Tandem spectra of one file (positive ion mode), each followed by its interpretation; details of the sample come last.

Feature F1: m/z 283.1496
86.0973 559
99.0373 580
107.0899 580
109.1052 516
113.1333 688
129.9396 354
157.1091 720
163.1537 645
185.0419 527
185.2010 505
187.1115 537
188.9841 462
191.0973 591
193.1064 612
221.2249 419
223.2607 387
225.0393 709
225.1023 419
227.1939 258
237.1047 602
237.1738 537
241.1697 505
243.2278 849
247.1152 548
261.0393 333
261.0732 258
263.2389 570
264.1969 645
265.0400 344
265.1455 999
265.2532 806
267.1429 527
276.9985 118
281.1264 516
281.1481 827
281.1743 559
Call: Small ions: 163.1537 C6H19N4O+, 113.1333 C8H17+, 86.0973 C5H12N+. tR 141 s.

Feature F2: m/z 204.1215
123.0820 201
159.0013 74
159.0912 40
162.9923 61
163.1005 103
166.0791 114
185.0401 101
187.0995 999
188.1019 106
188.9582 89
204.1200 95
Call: The ion is C9H18NO4+. A better scan would help confirm this. Some main peaks are unassigned, so the spectrum may be mixed. tR 144 s.

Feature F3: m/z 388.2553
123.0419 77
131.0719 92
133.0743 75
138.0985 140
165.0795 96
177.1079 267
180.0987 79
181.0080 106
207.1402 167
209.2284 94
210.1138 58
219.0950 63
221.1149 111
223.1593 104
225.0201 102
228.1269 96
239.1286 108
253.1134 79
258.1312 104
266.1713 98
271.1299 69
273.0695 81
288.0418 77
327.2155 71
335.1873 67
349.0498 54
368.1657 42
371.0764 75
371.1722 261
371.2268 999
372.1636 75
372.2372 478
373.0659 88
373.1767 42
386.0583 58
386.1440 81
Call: Ion formula probably C16H38NO9+. A better scan would help confirm this. tR 146 s.

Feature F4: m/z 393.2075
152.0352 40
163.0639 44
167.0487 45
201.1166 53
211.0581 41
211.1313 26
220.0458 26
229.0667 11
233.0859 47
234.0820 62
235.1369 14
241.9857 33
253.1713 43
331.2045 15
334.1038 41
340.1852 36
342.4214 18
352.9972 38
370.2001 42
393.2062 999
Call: The ion is C16H34NaO9+. Another ion of the same compound would help confirm this. tR 147 s.

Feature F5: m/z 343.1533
103.9683 42
105.0130 52
105.0341 396 C7H5O+
139.0076 42
163.0494 374
163.0734 999 C10H11O2+
164.0787 97
167.0640 34
168.0834 42
179.0214 40
181.0495 124 C9H9O4+
181.2334 46
182.0455 31
192.1666 38
197.1264 48
199.0343 41
207.1234 52
211.0668 55
223.1284 38
245.1538 40
249.0527 40
255.0997 42 C16H15O3+ (loss of C4H8O2)
267.0205 55
297.0257 47
303.0481 40
303.1053 30
305.1234 40
321.2201 30
324.1624 32
341.1927 159
343.1518 31 C20H23O5+ (precursor)
Call: [M+H]+ of C20H22O5; best candidate, uncertain: Di(propylene glycol) dibenzoate, CC(COCC(C)OC(=O)c1ccccc1)OC(=O)c1ccccc1. Confidence 0.52. tR 151 s.
Ranked candidates for C20H22O5 [M+H]+: Di(propylene glycol) dibenzoate, CC(COCC(C)OC(=O)c1ccccc1)OC(=O)c1ccccc1, p=52%; 2-(2-benzoyloxypropoxy)propyl benzoate, CC(COC(=O)c1ccccc1)OCC(C)OC(=O)c1ccccc1, p=9%; 3-(3-benzoyloxypropoxy)propyl benzoate, O=C(OCCCOCCCOC(=O)c1ccccc1)c1ccccc1, p=7%; none of these, p=32%

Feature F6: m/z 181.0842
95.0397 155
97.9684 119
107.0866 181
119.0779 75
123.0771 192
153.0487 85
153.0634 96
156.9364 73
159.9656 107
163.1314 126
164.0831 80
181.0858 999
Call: Ion formula probably C10H13O3+. A better scan would help confirm this. tR 152 s.

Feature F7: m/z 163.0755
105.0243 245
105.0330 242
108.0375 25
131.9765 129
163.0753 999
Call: Ion formula probably C10H11O2+. tR 156 s.

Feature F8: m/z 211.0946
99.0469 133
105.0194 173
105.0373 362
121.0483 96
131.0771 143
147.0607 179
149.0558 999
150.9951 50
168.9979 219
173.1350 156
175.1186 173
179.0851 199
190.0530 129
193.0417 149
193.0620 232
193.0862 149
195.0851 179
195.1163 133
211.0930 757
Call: Precursor loses H2O to 193.0862, HCl to 175.1186. tR 156 s.

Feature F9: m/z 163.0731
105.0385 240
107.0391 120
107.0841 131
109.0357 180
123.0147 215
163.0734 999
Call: Ion formula probably C10H11O2+. A better scan would help confirm this. tR 159 s.

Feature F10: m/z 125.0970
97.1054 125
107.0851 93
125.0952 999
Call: Likely formula C8H12O ([M+H]+, ion C8H13O+). tR 162 s.

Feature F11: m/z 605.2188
193.0744 28
222.1082 28
233.1060 37
245.0734 37
249.0808 29
260.1250 30
261.1101 29
265.0391 34 C5H13O12+
265.1354 80
267.1188 48
281.0296 23
281.1208 30 C11H21O8+
289.0428 34 C7H13O12+
291.0821 27
291.1107 43 C12H19O8+
293.0756 36 C16H14NaO4+
293.1047 33 C15H17O6+
307.0867 35 C8H19O12+
308.1136 33
323.1512 49 C17H23O6+
327.0534 24
337.0909 260
338.1104 70
340.7631 30
365.1177 142 C16H22NaO8+
366.0883 24
388.1298 24
397.1290 68
423.0323 28
513.1647 31 C23H29O13+ (loss of C5H9Na)
521.1890 34
575.1491 34
579.1520 27
585.2159 28
586.2474 26
605.2170 999 C28H38NaO13+ (precursor)
Call: [M+Na]+ of C28H38O13; probably Lyoniresinol 9'-glucoside, COc1cc(C2c3c(cc(OC)c(O)c3OC)CC(CO)C2COC2OC(CO)C(O)C(O)C2O)cc(OC)c1O or a near isomer. Another ion of the same compound would help confirm this. Confidence 0.80. tR 163 s.

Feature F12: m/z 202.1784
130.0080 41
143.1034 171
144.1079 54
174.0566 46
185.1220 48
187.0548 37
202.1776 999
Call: The ion is C11H24NO2+. A better scan would help confirm this. tR 163 s.

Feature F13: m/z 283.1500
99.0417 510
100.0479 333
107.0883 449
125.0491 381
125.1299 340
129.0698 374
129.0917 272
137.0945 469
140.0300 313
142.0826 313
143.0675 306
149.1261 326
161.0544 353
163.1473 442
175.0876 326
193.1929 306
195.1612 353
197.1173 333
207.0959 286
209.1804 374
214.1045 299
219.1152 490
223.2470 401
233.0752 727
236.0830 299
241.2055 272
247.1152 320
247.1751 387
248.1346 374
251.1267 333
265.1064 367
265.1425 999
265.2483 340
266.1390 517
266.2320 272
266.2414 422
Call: Precursor loses H2O to 265.1425, CH4O to 251.1267, HCl to 247.1751, C6H10O4 to 137.0945. tR 163 s.

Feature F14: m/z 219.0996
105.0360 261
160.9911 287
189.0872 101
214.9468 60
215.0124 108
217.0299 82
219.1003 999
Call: Ion formula probably C13H15O3+. A better scan would help confirm this. tR 163 s.

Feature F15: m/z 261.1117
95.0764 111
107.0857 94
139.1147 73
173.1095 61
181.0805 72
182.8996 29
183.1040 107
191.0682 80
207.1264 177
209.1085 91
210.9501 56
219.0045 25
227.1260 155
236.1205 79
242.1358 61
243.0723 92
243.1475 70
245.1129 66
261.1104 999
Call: Ion formula probably C13H18NaO4+. Another ion of the same compound would help confirm this. tR 164 s.

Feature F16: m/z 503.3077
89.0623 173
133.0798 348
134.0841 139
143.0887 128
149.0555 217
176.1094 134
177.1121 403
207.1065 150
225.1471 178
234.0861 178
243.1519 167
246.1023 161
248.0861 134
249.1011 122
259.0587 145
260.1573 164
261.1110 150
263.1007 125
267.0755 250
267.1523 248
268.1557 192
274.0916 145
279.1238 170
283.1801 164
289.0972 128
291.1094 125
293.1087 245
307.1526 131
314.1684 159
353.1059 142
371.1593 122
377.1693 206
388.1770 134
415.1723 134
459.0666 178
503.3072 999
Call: Ion formula probably C22H47O12+. A better scan would help confirm this. Some main peaks are unassigned, so the spectrum may be mixed. tR 166 s.

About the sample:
Source given for the study: environmental samples
Instrument: maXis
Sample metadata: treatment: cadaver decomposition; method: reverse phase C18, positive ESI, maXis II; material: soil swab near human cadaver; setting: temperate forest facility
Project: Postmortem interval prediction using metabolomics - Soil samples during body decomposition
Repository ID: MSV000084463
